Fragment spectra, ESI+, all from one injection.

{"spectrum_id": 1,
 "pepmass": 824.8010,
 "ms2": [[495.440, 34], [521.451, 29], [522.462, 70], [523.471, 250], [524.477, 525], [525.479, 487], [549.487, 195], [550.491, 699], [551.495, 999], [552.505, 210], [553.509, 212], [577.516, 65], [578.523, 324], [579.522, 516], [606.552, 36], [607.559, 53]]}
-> Tentative composition C52H106NO5+. This scan alone may not settle the call. RT = 10.4 min

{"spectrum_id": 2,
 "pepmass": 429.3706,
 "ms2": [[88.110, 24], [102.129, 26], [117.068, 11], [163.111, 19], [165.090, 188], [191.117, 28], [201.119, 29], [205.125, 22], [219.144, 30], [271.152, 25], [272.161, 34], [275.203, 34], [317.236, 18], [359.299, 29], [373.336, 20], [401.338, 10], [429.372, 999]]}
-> Tentative composition C29H49O2+. This scan alone may not settle the call. RT = 9.8 min

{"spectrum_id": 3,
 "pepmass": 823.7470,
 "ms2": [[264.247, 6], [314.274, 10], [315.280, 6], [521.451, 15], [522.459, 34], [523.468, 86], [524.475, 162], [525.480, 144], [526.482, 94, "C32H64NO4+"], [547.471, 18, "C30H63N2O6+"], [548.475, 85], [549.480, 169, "C34H63NO4+•"], [550.487, 171, "C34H64NO4+"], [551.494, 36], [552.503, 35, "C34H66NO4+"], [553.513, 5], [575.498, 10], [576.509, 56], [577.510, 137, "C36H67NO4+•"], [578.515, 127, "C36H68NO4+"], [579.528, 19], [580.533, 17, "C36H70NO4+"], [605.534, 22], [606.543, 20], [788.701, 11], [806.697, 6], [806.740, 10], [823.752, 999, "C50H99N2O6+ (precursor)"]]}
-> Tentative composition C50H99N2O6+. RT = 10.1 min

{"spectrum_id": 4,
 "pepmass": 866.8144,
 "ms2": [[88.113, 318], [523.476, 17, "C33H63O4+"], [550.492, 28], [551.499, 25], [578.519, 15], [579.517, 22], [584.481, 18], [585.516, 11], [586.503, 9], [866.815, 999, "C54H108NO6+ (precursor)"]]}
-> Tentative composition C54H108NO6+. RT = 10.3 min

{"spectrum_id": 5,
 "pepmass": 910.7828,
 "ms2": [[337.275, 26], [597.491, 33], [599.504, 999, "C39H67O4+"], [601.518, 575, "C39H69O4+"], [611.468, 23], [613.480, 63], [893.725, 276]]}
-> Likely formula C58H100O6 ([M+NH4]+, ion C58H104NO6+). Class: Glycerolipids. RT = 9.6 min

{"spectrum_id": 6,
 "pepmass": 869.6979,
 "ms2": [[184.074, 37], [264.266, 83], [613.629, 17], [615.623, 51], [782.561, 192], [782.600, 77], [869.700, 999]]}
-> Composition C53H98KO6+; not identified further. This ion alone may not settle the call. RT = 10.4 min

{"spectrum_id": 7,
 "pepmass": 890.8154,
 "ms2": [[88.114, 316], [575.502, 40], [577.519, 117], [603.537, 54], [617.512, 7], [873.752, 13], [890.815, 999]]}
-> Composition C56H108NO6+; not identified further. This scan alone may not settle the call. RT = 10.1 min

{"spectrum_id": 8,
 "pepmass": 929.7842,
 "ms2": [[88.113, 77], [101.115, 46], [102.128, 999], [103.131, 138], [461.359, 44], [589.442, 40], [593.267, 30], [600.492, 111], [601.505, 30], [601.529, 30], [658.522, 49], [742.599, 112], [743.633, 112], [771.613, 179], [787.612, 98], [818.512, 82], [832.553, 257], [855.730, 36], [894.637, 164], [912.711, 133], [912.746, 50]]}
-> Small ions: 102.128 C6H16N+, 88.113 C5H14N+. No confident formula. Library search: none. RT = 10.0 min

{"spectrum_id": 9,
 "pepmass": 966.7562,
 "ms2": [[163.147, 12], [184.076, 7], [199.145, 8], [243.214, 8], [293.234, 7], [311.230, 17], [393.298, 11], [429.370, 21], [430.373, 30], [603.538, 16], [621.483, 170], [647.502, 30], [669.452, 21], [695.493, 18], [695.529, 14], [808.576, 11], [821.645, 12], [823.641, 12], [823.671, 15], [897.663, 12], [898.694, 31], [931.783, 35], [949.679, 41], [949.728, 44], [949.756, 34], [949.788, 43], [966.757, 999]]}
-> Tentative composition C63H100NO6+. RT = 9.7 min

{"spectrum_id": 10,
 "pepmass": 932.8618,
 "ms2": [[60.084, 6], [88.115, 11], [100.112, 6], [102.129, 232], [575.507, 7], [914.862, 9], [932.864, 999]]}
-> Tentative composition C59H114NO6+. RT = 10.4 min

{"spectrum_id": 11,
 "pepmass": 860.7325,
 "ms2": [[88.112, 77], [184.072, 14], [547.478, 47], [549.489, 668, "C35H65O4+"], [551.506, 16], [573.474, 42, "C33H65O7+"], [575.498, 163], [577.505, 20], [577.531, 23], [589.506, 18], [601.521, 51, "C39H69O4+"], [603.537, 48, "C39H71O4+"], [800.424, 19], [800.601, 19], [843.706, 149, "C53H95O7+ (NH3 lost)"], [860.741, 999, "C53H98NO7+ (precursor)"]]}
-> Tentative composition C53H98NO7+. RT = 9.6 min

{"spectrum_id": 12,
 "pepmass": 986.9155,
 "ms2": [[88.112, 22], [100.116, 16], [102.128, 163], [369.349, 5], [601.520, 11, "C39H69O4+"], [602.540, 7, "C35H72NO6+"], [603.533, 50], [604.542, 37, "C39H72O4+•"], [605.563, 12], [606.549, 29, "C38H72NO4+"], [886.793, 5], [986.910, 999, "C63H120NO6+ (precursor)"]]}
-> Tentative composition C63H120NO6+. Class: Glycerolipids. RT = 10.7 min

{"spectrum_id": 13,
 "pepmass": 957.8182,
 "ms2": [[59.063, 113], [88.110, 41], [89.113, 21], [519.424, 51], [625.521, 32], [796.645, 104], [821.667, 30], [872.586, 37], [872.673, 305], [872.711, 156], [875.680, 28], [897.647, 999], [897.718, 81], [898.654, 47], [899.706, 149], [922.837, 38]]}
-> Tentative composition C59H109N2O7+. This ion alone may not settle the call. RT = 9.6 min

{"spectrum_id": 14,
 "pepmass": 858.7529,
 "ms2": [[261.221, 8], [269.227, 10, "C20H29+"], [287.240, 12], [299.255, 11], [313.273, 12], [337.273, 10], [339.293, 19, "C24H37N+•"], [537.493, 75, "C37H63NO+•"], [549.478, 12], [559.472, 98, "C36H63O4+"], [561.488, 98, "C36H65O4+"], [563.504, 118, "C36H67O4+"], [571.476, 15, "C37H63O4+"], [573.491, 36, "C37H65O4+"], [575.508, 24, "C37H67O4+"], [577.515, 12], [584.575, 10], [585.489, 69, "C38H65O4+"], [587.502, 29], [589.520, 8, "C38H69O4+"], [599.506, 78, "C39H67O4+"], [601.517, 126], [603.533, 58, "C39H71O4+"], [823.705, 8], [840.821, 42], [841.728, 75, "C54H97O6+ (NH3 lost)"], [851.709, 21], [858.753, 999, "C54H100NO6+ (precursor)"]]}
-> Composition C54H100NO6+; not identified further. Class: Glycerolipids. RT = 10.1 min

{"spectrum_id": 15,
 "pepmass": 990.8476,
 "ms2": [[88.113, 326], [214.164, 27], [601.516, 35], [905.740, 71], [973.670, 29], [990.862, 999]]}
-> Tentative composition C64H112NO6+. Class: Glycerolipids. RT = 10.0 min

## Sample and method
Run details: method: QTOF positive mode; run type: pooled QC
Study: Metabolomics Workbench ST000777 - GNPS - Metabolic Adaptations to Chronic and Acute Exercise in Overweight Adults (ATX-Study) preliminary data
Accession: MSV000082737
